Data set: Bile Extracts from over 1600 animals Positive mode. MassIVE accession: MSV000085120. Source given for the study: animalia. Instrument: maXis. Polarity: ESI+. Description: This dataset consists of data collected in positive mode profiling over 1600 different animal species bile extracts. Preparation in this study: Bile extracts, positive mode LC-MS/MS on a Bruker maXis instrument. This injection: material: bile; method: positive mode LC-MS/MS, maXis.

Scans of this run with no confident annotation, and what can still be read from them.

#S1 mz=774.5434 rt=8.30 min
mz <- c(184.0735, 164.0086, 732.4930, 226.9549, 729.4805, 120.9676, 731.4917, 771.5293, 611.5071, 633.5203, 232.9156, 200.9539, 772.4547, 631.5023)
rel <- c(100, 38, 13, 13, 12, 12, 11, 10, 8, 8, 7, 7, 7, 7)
Best ion formula, uncertain: C45H77NO7P+. Class: Glycerophospholipids. Estimated probability 0.68.
Annotated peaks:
732.4930: C42H71NO7P+
729.4805: C43H70O7P+
611.5071: C40H67O4+
184.0735: C5H15NO4P+
120.9676: C2H2O4P+

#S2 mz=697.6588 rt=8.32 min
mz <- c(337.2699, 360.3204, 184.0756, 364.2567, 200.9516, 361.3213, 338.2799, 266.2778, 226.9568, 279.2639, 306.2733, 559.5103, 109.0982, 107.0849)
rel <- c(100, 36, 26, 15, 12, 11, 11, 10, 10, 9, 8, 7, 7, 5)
Ion formula C44H86N2NaO2+; adduct and structure open. A better scan would help confirm this. Some main peaks are unassigned, so the spectrum may be mixed.

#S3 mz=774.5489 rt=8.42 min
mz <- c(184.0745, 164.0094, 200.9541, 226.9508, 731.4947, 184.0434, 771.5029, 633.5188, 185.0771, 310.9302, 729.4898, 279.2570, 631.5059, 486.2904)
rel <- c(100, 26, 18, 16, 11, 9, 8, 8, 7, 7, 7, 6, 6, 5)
Best ion formula, uncertain: C45H77NO7P+. A better scan would help confirm this. Estimated probability 0.59.
Annotated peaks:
731.4947: C43H72O7P+
729.4898: C43H70O7P+
164.0094: C4H7NO4P+

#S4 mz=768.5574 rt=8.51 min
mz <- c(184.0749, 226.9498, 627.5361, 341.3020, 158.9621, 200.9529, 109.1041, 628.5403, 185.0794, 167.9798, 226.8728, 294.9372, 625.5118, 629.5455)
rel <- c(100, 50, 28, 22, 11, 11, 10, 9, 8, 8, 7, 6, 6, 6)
Best ion formula, uncertain: C43H79NO8P+. Class: Glycerophospholipids. Estimated probability 0.76.
Annotated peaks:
627.5361: C41H71O4+
341.3020: C21H41O3+
184.0749: C12H10NO+

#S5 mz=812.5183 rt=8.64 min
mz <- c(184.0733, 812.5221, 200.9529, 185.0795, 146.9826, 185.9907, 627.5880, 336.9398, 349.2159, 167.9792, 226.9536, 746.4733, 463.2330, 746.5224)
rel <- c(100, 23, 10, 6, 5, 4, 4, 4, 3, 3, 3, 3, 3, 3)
Best ion formula, uncertain: C45H76NNaO8P+. Another ion of the same compound would help confirm this. Estimated probability 0.89.
Annotated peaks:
812.5221: precursor
185.9907: C4H6NNaO4P+

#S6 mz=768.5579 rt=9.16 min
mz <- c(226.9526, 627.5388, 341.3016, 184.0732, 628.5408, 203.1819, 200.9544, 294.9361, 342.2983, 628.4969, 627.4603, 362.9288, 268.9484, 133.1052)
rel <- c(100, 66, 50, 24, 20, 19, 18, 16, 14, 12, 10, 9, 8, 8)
Best ion formula, uncertain: C43H79NO8P+.

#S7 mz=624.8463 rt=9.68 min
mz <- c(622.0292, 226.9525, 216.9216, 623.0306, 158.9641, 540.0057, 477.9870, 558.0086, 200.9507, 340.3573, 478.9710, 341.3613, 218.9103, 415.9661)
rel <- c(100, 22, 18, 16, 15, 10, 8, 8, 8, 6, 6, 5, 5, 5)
Reads as inorganic or metal-containing ion. A better scan would help confirm this. Estimated probability 0.78.

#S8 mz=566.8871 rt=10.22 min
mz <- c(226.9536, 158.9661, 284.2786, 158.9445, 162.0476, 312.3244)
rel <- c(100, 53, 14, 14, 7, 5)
Likely salt cluster ion: C8H8O16Na9+. Estimated probability 0.57.

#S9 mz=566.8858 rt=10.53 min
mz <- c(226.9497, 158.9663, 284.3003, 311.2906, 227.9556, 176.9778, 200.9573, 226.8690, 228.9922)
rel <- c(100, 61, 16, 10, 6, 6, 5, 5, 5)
Reads as inorganic or metal-containing ion. Estimated probability 0.80.

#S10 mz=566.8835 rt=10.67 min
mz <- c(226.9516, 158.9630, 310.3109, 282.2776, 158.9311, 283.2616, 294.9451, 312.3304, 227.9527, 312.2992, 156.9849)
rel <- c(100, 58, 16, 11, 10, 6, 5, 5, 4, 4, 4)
Reads as inorganic or metal-containing ion. Estimated probability 0.80.

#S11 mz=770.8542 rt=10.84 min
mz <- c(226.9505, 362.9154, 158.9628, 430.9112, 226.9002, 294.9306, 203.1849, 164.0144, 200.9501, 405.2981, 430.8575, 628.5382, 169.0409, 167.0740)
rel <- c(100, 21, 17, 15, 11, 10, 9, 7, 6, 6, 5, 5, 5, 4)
Likely salt cluster ion: C11H7O18F6Na10+. Estimated probability 0.90.

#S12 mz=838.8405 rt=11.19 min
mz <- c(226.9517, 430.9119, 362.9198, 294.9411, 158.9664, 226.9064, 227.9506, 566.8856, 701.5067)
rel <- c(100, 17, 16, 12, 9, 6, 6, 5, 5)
Likely salt cluster ion: C12H8O20F6Na11+. Estimated probability 0.89.

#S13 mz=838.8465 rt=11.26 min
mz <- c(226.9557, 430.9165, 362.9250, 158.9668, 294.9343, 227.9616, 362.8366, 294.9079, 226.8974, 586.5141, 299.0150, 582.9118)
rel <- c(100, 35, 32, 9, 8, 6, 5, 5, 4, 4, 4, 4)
Likely salt cluster ion: C12H8O20F6Na11+. Estimated probability 0.89.

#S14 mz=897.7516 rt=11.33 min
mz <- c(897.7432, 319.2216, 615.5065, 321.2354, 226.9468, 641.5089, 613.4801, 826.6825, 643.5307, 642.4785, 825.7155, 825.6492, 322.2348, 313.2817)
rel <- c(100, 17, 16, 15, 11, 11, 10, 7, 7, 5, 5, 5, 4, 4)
Best ion formula, uncertain: C55H102NaO7+.
Annotated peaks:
825.6492: C50H90NaO7+
641.5089: C39H70NaO5+
613.4801: C37H66NaO5+
319.2216: C18H32NaO3+

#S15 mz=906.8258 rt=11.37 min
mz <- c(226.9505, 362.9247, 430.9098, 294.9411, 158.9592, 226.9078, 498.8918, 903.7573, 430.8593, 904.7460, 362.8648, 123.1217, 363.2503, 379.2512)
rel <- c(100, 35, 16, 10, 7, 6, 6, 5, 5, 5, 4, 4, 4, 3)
Likely salt cluster ion: C13H13O26Na14+. Estimated probability 0.90.

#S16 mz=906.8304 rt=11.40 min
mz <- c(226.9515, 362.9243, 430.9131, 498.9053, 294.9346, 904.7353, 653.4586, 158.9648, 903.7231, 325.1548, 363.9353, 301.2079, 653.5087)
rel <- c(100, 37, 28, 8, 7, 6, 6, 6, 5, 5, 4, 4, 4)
Likely salt cluster ion: C13H13O26Na14+. A better scan would help confirm this. Estimated probability 0.88.

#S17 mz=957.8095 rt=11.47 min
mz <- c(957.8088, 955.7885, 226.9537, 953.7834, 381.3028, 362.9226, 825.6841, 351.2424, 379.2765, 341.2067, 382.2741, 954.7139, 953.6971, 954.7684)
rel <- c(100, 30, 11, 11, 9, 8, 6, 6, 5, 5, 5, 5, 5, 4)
Best ion formula, uncertain: C60H109O8+.

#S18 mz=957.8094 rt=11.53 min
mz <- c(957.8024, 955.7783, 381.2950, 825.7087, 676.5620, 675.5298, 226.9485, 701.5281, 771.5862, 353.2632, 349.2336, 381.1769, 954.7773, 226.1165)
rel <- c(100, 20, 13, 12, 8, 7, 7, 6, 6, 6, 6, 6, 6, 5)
Best ion formula, uncertain: C60H109O8+.

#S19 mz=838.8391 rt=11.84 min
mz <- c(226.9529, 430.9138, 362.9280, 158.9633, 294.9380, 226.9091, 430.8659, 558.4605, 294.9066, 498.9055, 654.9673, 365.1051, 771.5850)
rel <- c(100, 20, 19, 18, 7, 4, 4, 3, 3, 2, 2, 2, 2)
Likely salt cluster ion: C12H8O20F6Na11+. Estimated probability 0.89.

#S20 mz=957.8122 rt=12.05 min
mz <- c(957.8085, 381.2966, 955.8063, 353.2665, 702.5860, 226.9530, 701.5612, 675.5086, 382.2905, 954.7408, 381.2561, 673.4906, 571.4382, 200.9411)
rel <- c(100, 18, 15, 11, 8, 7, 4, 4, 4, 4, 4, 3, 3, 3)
Best ion formula, uncertain: C60H109O8+. A better scan would help confirm this.

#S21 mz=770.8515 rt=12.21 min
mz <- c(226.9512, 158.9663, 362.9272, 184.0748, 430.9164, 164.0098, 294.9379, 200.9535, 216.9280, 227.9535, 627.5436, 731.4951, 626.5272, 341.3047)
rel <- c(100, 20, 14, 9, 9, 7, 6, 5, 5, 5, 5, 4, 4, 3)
Likely salt cluster ion: C11H7O18F6Na10+. Estimated probability 0.90.

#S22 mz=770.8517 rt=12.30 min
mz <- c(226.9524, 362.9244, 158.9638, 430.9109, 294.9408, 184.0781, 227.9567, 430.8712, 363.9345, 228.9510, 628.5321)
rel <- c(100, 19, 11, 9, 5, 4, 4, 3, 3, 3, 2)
Likely salt cluster ion: C11H7O18F6Na10+. Estimated probability 0.90.
